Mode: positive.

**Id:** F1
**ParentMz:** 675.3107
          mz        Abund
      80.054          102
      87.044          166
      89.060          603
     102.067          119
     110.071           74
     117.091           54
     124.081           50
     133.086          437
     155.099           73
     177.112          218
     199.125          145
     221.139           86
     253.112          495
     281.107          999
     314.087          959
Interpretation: Low-mass fragments fit 117.091 C6H13O2+, 110.071 C5H8N3+, 89.060 C4H9O2+, 87.044 C4H7O2+. Observed at 10.0 min.

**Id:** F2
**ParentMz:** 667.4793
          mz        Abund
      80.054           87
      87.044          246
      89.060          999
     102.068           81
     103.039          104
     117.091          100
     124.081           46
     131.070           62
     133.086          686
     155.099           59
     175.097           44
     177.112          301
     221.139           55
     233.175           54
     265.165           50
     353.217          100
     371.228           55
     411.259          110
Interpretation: Candidate ion formulas, none certain: C38H67O9+ (89% of fragment height). Top candidate: [M+H]+ of C38H66O9. Assuming C38H67O9+: assigned ions: 411.259 C19H39O9+, 371.228 C16H35O9+, 353.217 C16H33O8+, 265.165 C12H25O6+, 233.175 C12H25O4+, 175.097 C8H15O4+, 131.070 C6H11O3+, 117.091 C6H13O2+, 103.039 C4H7O3+, 87.044 C4H7O2+. Observed at 10.4 min.

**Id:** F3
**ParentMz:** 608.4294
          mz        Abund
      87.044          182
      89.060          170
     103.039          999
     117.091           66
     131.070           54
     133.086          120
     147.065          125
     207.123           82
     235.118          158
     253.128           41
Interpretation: Candidate ion formulas, none certain: C31H63NO8P+ (95% of fragment height). Top candidate: [M+H]+ of C31H62NO8P. Assuming C31H63NO8P+: fragments: 207.123 C9H19O5+, 147.065 C6H11O4+, 131.070 C6H11O3+, 117.091 C6H13O2+, 103.039 C4H7O3+, 87.044 C4H7O2+. Observed at 10.5 min.

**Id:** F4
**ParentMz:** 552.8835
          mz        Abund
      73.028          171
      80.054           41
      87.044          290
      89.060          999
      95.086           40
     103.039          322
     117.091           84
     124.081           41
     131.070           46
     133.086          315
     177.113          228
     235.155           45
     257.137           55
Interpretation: Low-mass fragments fit 117.091 C6H13O2+, 103.039 C4H7O3+, 89.060 C4H9O2+, 87.044 C4H7O2+, 73.028 C3H5O2+. Observed at 10.3 min.

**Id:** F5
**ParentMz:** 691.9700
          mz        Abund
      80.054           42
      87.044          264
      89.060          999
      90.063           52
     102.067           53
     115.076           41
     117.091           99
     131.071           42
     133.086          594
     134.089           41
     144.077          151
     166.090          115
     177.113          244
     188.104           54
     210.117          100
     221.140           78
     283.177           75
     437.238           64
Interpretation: Low-mass fragments fit 144.077 C5H10N3O2+, 117.091 C6H13O2+, 89.060 C4H9O2+, 87.044 C4H7O2+. Observed at 10.4 min.

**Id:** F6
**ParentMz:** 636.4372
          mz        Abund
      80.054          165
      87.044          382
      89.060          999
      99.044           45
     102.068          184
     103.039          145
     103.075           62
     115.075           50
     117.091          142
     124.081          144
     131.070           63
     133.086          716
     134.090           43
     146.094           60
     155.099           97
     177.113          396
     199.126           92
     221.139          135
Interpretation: Low-mass fragments fit 131.070 C6H11O3+, 117.091 C6H13O2+, 115.075 C6H11O2+, 103.075 C5H11O2+, 103.039 C4H7O3+, 89.060 C4H9O2+, 87.044 C4H7O2+. Observed at 10.3 min.

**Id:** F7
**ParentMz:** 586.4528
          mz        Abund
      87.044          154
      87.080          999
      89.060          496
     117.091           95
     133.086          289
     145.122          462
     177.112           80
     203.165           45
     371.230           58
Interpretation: Ion C29H64NO10+, likely [M+NH4]+ of C29H60O10; structure open. Likely class: Organooxygen compounds. Observed at 9.9 min.
Annotated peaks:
87.044: C4H7O2+
87.080: C5H11O+
89.060: C4H9O2+
117.091: C6H13O2+
145.122: C8H17O2+
203.165: C11H23O3+

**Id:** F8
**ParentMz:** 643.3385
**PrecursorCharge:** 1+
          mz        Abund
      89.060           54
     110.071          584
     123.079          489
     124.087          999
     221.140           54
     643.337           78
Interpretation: Candidate ion formulas, none certain: C30H51N4O9S+ (100% of fragment height). Low-mass fragments fit 124.087 C6H10N3+, 110.071 C5H8N3+, 89.060 C4H9O2+. Observed at 9.9 min.

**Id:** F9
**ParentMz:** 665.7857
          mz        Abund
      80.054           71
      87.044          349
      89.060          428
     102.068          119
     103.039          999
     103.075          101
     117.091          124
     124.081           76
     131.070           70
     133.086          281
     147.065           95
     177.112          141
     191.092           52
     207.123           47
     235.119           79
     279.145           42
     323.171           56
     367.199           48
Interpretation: Low-mass fragments fit 147.065 C6H11O4+, 131.070 C6H11O3+, 117.091 C6H13O2+, 103.075 C5H11O2+, 103.039 C4H7O3+, 89.060 C4H9O2+, 87.044 C4H7O2+. Observed at 10.4 min.

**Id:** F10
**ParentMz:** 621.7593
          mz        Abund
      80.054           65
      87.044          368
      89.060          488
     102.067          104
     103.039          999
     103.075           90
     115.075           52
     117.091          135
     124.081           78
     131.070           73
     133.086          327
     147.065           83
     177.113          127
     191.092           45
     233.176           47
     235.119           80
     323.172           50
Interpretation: Low-mass fragments fit 147.065 C6H11O4+, 131.070 C6H11O3+, 117.091 C6H13O2+, 115.075 C6H11O2+, 103.075 C5H11O2+, 103.039 C4H7O3+, 89.060 C4H9O2+, 87.044 C4H7O2+. Observed at 10.5 min.

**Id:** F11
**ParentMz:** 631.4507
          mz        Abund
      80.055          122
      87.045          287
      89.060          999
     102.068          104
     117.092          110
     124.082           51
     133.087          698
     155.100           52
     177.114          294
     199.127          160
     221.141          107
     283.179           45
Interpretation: Low-mass fragments fit 89.060 C4H9O2+, 87.045 C4H7O2+. Observed at 10.0 min.

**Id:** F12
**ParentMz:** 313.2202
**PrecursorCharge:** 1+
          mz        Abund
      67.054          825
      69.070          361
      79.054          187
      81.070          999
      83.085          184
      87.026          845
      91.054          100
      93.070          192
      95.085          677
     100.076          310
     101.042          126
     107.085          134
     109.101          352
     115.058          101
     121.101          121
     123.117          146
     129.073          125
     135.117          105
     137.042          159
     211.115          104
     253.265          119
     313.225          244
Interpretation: Low-mass fragments fit 135.117 C10H15+, 123.117 C9H15+, 121.101 C9H13+, 109.101 C8H13+, 107.085 C8H11+, 100.076 C5H10NO+, 95.085 C7H11+, 93.070 C7H9+, 91.054 C7H7+, 83.085 C6H11+, 81.070 C6H9+, 79.054 C6H7+, 69.070 C5H9+, 67.054 C5H7+. Observed at 10.2 min.

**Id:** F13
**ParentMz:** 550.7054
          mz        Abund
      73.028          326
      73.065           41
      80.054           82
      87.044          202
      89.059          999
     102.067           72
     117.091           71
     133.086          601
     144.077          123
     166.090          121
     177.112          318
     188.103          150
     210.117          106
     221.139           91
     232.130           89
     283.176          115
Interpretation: Low-mass fragments fit 144.077 C5H10N3O2+, 117.091 C6H13O2+, 89.059 C4H9O2+, 87.044 C4H7O2+, 73.028 C3H5O2+. Observed at 10.1 min.

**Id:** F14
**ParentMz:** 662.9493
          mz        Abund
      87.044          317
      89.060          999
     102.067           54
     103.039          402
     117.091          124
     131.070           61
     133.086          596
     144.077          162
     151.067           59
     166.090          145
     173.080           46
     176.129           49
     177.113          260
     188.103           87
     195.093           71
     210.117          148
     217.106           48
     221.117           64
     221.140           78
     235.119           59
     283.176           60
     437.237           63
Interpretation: Low-mass fragments fit 144.077 C5H10N3O2+, 131.070 C6H11O3+, 117.091 C6H13O2+, 103.039 C4H7O3+, 89.060 C4H9O2+, 87.044 C4H7O2+. Observed at 10.2 min.

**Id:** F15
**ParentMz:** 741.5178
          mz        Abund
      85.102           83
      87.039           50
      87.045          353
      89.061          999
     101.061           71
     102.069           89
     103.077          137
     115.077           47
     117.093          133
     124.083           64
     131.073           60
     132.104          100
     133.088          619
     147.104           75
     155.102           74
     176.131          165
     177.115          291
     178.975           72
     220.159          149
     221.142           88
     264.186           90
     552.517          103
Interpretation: Ion formula probably C42H69N4O7+. This spectrum alone may not be enough to confirm it. Observed at 10.0 min.

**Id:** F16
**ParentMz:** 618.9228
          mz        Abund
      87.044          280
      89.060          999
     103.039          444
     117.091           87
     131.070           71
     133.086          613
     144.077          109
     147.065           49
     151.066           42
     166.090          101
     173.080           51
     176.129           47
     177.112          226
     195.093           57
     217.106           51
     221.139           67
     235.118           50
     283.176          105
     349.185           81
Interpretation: Low-mass fragments fit 144.077 C5H10N3O2+, 131.070 C6H11O3+, 117.091 C6H13O2+, 103.039 C4H7O3+, 89.060 C4H9O2+, 87.044 C4H7O2+. Observed at 10.3 min.

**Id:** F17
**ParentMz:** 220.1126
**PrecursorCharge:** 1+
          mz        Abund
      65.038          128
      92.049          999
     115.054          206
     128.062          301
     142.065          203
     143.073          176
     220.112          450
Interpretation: Likely N-phenyl-2H-naphthalen-1-imine, C1=Cc2ccccc2C(=Nc2ccccc2)C1 (C16H13N, [M+H]+). Likely class: Naphthalenes. Observed at 10.1 min.
Structure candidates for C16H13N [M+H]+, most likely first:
70% N-phenyl-2H-naphthalen-1-imine, C1=Cc2ccccc2C(=Nc2ccccc2)C1
6% N-phenyl-1H-naphthalen-2-imine, C1=Cc2ccccc2CC1=Nc1ccccc1
24% other
Annotated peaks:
65.038: C5H5+
92.049: C6H6N+
115.054: C9H7+
128.062: C10H8+•
142.065: C10H8N+
143.073: C10H9N+•
220.112: C16H14N+ precursor

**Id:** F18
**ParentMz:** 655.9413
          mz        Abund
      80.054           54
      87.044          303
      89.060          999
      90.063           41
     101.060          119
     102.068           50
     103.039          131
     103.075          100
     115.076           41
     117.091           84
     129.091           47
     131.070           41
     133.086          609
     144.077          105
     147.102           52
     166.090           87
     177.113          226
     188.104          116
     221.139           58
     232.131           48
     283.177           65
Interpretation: Low-mass fragments fit 147.102 C7H15O3+, 144.077 C5H10N3O2+, 117.091 C6H13O2+, 103.075 C5H11O2+, 103.039 C4H7O3+, 101.060 C5H9O2+, 89.060 C4H9O2+, 87.044 C4H7O2+. Observed at 10.0 min.

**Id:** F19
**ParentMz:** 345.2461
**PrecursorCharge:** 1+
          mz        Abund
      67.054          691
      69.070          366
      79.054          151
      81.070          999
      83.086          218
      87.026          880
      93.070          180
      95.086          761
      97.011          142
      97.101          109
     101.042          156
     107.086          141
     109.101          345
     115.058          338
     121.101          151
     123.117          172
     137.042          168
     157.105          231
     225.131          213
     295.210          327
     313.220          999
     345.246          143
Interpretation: Candidate ion formulas, none certain: C19H37O3S+ (96% of fragment height). Mass differences fit CH4O to 313.220. Low-mass fragments fit 123.117 C9H15+, 121.101 C9H13+, 109.101 C8H13+, 107.086 C8H11+, 97.101 C7H13+, 95.086 C7H11+, 93.070 C7H9+, 83.086 C6H11+, 81.070 C6H9+, 79.054 C6H7+, 69.070 C5H9+, 67.054 C5H7+. Observed at 10.2 min.

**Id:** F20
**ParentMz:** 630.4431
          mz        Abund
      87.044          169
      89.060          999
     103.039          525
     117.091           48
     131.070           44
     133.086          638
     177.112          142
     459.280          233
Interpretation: Tentatively CCCCCCCCCCOCCOCCOCCOCCOCCOCCOCCOCCOCCOCC(=O)O or a related isomer (C30H60O12, [M+NH4]+). Observed at 10.4 min.
Structure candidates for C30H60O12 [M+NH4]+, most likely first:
49% CCCCCCCCCCOCCOCCOCCOCCOCCOCCOCCOCCOCCOCC(=O)O
51% other
Annotated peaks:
87.044: C4H7O2+
89.060: C4H9O2+
103.039: C4H7O3+
117.091: C6H13O2+
131.070: C6H11O3+
459.280: C20H43O11+

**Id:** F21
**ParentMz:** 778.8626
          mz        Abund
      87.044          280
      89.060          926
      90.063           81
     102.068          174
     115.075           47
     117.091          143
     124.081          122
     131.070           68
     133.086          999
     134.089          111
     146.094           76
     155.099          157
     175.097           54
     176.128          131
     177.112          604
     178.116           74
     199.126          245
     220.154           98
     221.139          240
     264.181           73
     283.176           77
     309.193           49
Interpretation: Low-mass fragments fit 131.070 C6H11O3+, 117.091 C6H13O2+, 89.060 C4H9O2+, 87.044 C4H7O2+. Observed at 10.3 min.

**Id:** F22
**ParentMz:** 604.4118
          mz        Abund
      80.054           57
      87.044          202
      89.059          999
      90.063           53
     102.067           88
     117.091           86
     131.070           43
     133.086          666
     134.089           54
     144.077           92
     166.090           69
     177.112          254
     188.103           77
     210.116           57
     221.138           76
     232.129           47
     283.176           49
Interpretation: Low-mass fragments fit 144.077 C5H10N3O2+, 117.091 C6H13O2+, 89.059 C4H9O2+, 87.044 C4H7O2+. Observed at 10.5 min.

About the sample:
Sample origin: Burkholderia
Acquired on: Orbitrap ID-X
Preparation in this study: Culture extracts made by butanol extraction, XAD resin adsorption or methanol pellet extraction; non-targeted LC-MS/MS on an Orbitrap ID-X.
This injection: method: Orbitrap ID-X LC-MS/MS; medium: M9; extract: XAD resin
Data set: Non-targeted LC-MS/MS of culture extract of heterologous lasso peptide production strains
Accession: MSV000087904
